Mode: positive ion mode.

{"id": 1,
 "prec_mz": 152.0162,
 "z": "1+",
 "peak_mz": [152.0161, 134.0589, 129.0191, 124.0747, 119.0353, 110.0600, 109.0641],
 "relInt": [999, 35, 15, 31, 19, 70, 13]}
Best ion formula, uncertain: C7H6NOS+. Elutes at 56 s.

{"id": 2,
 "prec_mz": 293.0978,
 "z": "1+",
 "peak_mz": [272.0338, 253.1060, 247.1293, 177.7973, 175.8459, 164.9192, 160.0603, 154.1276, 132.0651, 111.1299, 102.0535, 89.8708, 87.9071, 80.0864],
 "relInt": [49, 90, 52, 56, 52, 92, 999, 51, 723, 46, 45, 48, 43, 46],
 "assignment": ["", "", "", "", "", "", "C6H10NO4+ (*CCN(CC(=O)O)CC(=O)O)", "", "C5H10NO3+", "", "", "", "", ""]}
Likely EDTA, O=C(O)CN(CCN(CC(=O)O)CC(=O)O)CC(=O)O (C10H16N2O8, [M+H]+). Likely class: Carboxylic acids and derivatives. A better scan would help confirm this. Elutes at 60 s.
Ranked candidates for C10H16N2O8 [M+H]+: EDTA, O=C(O)CN(CCN(CC(=O)O)CC(=O)O)CC(=O)O (0.88); none of these (0.12)

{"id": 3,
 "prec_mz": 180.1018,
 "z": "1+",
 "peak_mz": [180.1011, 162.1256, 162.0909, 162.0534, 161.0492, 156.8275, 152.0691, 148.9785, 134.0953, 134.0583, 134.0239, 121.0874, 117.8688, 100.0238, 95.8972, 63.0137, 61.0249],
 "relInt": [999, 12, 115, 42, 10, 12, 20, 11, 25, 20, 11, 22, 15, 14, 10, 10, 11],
 "assignment": ["precursor", "", "C10H12NO+ loss of H2O", "", "", "", "", "", "C9H12N+ loss of CH2O2", "", "", "C8H11N+•", "", "", "", "", ""]}
Likely formula C10H13NO2 ([M+H]+, ion C10H14NO2+). A better scan would help confirm this. Elutes at 63 s.

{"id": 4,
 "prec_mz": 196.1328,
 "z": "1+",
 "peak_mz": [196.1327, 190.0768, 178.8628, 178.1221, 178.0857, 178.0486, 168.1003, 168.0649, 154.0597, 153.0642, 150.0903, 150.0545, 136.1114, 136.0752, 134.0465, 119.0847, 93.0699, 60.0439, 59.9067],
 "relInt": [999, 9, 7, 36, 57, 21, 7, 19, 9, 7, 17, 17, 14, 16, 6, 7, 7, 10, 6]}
The ion is C11H18NO2+. Elutes at 70 s.

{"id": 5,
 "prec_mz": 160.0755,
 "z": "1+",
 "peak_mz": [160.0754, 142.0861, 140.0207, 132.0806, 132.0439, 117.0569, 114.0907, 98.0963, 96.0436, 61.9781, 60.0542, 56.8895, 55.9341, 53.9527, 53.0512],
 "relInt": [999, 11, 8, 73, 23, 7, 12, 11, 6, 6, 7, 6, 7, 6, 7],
 "assignment": ["precursor", "", "", "C9H10N+ loss of CO", "C8H6NO+ loss of C2H4", "", "", "", "C5H6NO+ loss of C5H4", "", "", "", "", "", ""]}
Likely formula C10H9NO ([M+H]+, ion C10H10NO+). Elutes at 71 s.
Ranked candidates for C10H9NO [M+H]+: Echinopsine, Cn1ccc(=O)c2ccccc21 (0.05); 2-azatricyclo[5.3.1.04,11]undeca-1(10),7(11),8-trien-3-one, O=C1Nc2cccc3c2C1CC3 (0.04); 1-ethenylindol-3-ol, C=Cn1cc(O)c2ccccc21 (0.03); none of these (0.88)

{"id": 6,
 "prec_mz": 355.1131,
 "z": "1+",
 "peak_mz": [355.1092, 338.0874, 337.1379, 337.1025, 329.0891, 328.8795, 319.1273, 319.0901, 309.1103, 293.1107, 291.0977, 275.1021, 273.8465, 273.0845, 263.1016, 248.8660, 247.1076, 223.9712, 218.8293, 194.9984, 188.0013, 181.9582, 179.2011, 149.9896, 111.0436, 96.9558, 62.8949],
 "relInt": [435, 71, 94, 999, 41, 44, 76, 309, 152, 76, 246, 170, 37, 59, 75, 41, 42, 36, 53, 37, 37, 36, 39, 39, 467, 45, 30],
 "assignment": ["precursor", "", "", "C15H17N2O7+ loss of H2O", "", "", "", "", "", "", "C14H15N2O5+ loss of CH2O2 + H2O", "C14H15N2O4+ loss of CH4O4", "", "", "C13H15N2O4+ loss of C2H4O4", "", "C13H15N2O3+", "", "", "", "", "", "", "", "C6H7O2+", "", ""]}
Likely formula C15H18N2O8 ([M+H]+, ion C15H19N2O8+). A better scan would help confirm this. Elutes at 74 s.
Ranked candidates for C15H18N2O8 [M+H]+: O=C(O)CCCC(NC=CC1=CC(C(=O)O)=NC(C(=O)O)C1)C(=O)O (in silico) (0.06); Nc1c(CC(=O)O)c(N)c(CC(=O)O)c(CC(=O)O)c1CCC(=O)O (0.03); Nc1c(CCC(=O)O)c(CC(=O)O)c(N)c(CC(=O)O)c1CC(=O)O (0.03); none of these (0.88)

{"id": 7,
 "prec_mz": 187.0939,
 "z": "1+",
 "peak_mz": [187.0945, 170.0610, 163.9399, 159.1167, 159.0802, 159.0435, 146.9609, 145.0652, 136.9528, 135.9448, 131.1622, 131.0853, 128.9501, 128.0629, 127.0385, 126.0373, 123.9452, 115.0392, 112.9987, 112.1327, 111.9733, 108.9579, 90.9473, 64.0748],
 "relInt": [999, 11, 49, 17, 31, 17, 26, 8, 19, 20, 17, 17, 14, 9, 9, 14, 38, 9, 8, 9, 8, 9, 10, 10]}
Low-mass fragments fit 127.0385 C6H7O3+, 115.0392 C5H7O3+. Elutes at 132 s.

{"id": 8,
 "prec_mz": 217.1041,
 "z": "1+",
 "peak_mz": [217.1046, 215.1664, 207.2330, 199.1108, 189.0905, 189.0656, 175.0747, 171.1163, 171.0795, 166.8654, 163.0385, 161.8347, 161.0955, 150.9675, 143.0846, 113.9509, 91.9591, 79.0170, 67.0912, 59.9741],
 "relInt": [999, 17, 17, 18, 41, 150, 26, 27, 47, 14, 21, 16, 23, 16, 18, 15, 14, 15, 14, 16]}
Low-mass fragments fit 171.1163 C13H15+. Elutes at 135 s.

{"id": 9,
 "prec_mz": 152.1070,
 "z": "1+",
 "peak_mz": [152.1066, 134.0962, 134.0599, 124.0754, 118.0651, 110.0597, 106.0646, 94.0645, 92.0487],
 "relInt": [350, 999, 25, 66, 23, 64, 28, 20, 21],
 "assignment": ["precursor", "C9H12N+ loss of H2O", "", "C7H10NO+ loss of C2H4", "", "C6H8NO+ loss of C3H6", "", "", ""]}
Tentatively Cathine, CC(N)C(O)c1ccccc1 (C9H13NO, [M+H]+). Likely class: Benzene and substituted derivatives. Elutes at 146 s.
Ranked candidates for C9H13NO [M+H]+: Cathine, CC(N)C(O)c1ccccc1 (0.65); none of these (0.35)

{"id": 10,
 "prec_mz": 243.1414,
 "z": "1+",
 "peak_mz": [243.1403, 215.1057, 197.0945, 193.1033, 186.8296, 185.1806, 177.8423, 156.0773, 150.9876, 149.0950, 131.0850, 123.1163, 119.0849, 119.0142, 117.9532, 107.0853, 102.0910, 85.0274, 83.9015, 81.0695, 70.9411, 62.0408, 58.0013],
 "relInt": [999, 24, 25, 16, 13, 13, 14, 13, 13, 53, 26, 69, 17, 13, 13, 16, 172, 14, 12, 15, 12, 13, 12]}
Low-mass fragments fit 123.1163 C9H15+, 107.0853 C8H11+, 102.0910 C5H12NO+, 81.0695 C6H9+. Elutes at 150 s.

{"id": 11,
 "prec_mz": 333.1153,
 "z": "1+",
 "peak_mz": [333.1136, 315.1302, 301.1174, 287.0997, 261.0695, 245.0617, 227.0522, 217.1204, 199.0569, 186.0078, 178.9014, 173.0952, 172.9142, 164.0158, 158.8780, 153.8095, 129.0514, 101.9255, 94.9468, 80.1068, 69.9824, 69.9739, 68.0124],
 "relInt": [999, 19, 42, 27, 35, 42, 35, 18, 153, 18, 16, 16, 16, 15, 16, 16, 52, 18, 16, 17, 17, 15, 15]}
The ion is C12H22NaO9+. A better scan would help confirm this. Elutes at 156 s.

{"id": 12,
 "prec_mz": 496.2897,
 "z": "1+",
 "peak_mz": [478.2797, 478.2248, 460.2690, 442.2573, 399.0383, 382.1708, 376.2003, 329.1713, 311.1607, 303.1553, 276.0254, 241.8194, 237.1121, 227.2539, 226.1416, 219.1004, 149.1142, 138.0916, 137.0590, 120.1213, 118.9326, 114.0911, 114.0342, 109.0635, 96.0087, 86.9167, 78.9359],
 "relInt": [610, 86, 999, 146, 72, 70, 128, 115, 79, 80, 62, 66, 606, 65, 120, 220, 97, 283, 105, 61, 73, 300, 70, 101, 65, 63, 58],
 "assignment": ["C26H40NO7+ loss of H2O", "", "C26H38NO6+ loss of 2 H2O", "C26H36NO5+ loss of 3 H2O", "", "", "", "", "", "", "", "", "C13H17O4+", "", "", "C13H15O3+", "", "C8H12NO+", "C8H9O2+", "", "", "C6H12NO+", "", "C7H9O+", "C4H2NO2+", "", ""]}
Likely formula C26H41NO8 ([M+H]+, ion C26H42NO8+). Elutes at 328 s.

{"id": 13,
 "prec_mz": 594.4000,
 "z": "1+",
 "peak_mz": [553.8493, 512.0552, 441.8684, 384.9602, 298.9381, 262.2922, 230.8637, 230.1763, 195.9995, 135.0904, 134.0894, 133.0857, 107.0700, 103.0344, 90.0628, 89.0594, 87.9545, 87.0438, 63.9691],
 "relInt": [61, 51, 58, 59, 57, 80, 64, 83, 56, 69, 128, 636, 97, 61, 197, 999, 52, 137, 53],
 "assignment": ["", "", "", "", "", "", "", "", "", "", "", "", "C4H11O3+", "", "", "", "", "C4H7O2+", ""]}
Best ion formula, uncertain: C33H56NO8+. A better scan would help confirm this. Elutes at 412 s.

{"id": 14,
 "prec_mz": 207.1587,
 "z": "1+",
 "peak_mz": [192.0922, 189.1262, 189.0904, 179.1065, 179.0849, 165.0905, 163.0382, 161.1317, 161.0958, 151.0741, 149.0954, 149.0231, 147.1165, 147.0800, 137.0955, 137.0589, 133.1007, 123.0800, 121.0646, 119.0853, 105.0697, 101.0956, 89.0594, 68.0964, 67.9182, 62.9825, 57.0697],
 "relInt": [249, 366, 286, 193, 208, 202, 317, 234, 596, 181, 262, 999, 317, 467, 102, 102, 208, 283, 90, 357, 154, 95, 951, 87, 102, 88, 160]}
Best ion formula, uncertain: C10H23O4+. The call may need more than this one scan. Elutes at 463 s.

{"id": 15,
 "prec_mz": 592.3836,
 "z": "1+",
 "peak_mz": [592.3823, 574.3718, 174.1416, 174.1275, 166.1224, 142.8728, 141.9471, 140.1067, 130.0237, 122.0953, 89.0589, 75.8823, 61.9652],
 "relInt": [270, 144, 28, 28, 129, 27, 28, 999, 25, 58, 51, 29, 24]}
Formula candidates: C33H54NO8+ (57% of fragment height). The first would be C33H53NO8 as [M+H]+. Under C33H54NO8+: assigned ions: 574.3718 C33H52NO7+, 166.1224 C10H16NO+, 140.1067 C8H14NO+, 122.0953 C8H12N+. Neutral losses: H2O to 574.3718. Elutes at 505 s.

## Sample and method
Source given for the study: environmental samples
Instrument: Q Exactive
Preparation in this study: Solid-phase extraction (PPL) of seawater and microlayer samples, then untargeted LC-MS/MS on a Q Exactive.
Extract: solid-phase extraction (PPL)
Setting: seaspray mesocosm
Material: sea surface microlayer
Study: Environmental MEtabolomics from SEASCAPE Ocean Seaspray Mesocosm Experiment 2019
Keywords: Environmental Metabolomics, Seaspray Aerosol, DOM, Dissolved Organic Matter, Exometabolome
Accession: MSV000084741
